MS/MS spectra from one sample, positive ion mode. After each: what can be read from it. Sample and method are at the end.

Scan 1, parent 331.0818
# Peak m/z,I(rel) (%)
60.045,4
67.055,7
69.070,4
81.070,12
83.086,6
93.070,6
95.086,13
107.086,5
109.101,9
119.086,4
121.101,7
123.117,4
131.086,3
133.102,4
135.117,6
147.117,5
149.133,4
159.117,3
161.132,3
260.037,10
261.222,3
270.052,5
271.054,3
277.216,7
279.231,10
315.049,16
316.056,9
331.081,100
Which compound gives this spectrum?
Fragments with one fitting formula: 159.117 C12H15+, 149.133 C11H17+, 147.117 C11H15+, 133.102 C10H13+, 131.086 C10H11+, 123.117 C9H15+, 121.101 C9H13+, 119.086 C9H11+, 109.101 C8H13+, 107.086 C8H11+, 95.086 C7H11+, 93.070 C7H9+, 83.086 C6H11+, 81.070 C6H9+, 69.070 C5H9+, 67.055 C5H7+, 60.045 C2H6NO+. RT = 3.8 min

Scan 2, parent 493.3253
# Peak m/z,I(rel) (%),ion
69.071,14,C5H9+
70.065,10,C4H8N+
81.071,12,C6H9+
84.081,100,C5H10N+
86.097,20,C5H12N+
93.070,11,C7H9+
95.087,13,C7H11+
109.103,16,C8H13+
110.071,13,
125.097,11,C8H13O+
128.071,19,C6H10NO2+
130.087,74,C6H12NO2+
136.076,15,C8H10NO+
165.055,14,C9H9O3+
166.159,15,C11H20N+
182.082,22,C9H12NO3+
183.189,12,
205.086,20,C12H13O3+
217.086,18,C13H13O3+
255.170,27,C13H23N2O3+
273.148,15,C17H21O3+
329.211,13,C21H29O3+
407.254,22,C22H35N2O5+ (C5H10O lost)
419.256,19,C23H35N2O5+ (C4H10O lost)
457.306,22,C27H41N2O4+ (2 H2O lost)
475.318,51,C27H43N2O5+ (H2O lost)
476.324,22,
493.330,29,C27H45N2O6+ precursor
Annotation?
Likely formula C27H44N2O6 ([M+H]+, ion C27H45N2O6+). RT = 3.8 min

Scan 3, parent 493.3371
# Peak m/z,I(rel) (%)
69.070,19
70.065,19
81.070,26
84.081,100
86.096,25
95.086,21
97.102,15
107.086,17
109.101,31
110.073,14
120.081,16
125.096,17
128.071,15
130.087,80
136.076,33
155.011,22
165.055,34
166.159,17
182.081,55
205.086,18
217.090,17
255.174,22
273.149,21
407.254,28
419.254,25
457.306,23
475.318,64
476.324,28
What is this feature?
Fragments with one fitting formula: 166.159 C11H20N+, 120.081 C8H10N+, 109.101 C8H13+, 107.086 C8H11+, 97.102 C7H13+, 95.086 C7H11+, 86.096 C5H12N+, 84.081 C5H10N+, 81.070 C6H9+, 70.065 C4H8N+, 69.070 C5H9+. Possible markers: 120.081 (phenylalanine immonium), 86.096 (leucine or isoleucine immonium), 84.081 (lysine or pipecolate immonium). RT = 3.8 min

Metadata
Species: Mus musculus
Mass spectrometer: Q-Exactive
Preparation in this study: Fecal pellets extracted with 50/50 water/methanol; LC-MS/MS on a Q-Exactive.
Medium: high-fat diet
Genotype: LDLR knockout
Latitude and longitude as deposited: 32.84 N, 117.26 W
Extract: 50/50 water/methanol
Material: feces
Setting: In chamber
Treatment: intermittent hypoxia (IHH)
Cage: 1
Dose: 8 weeks
Time: collection 1
Project: Mouse Fecal Metabolites
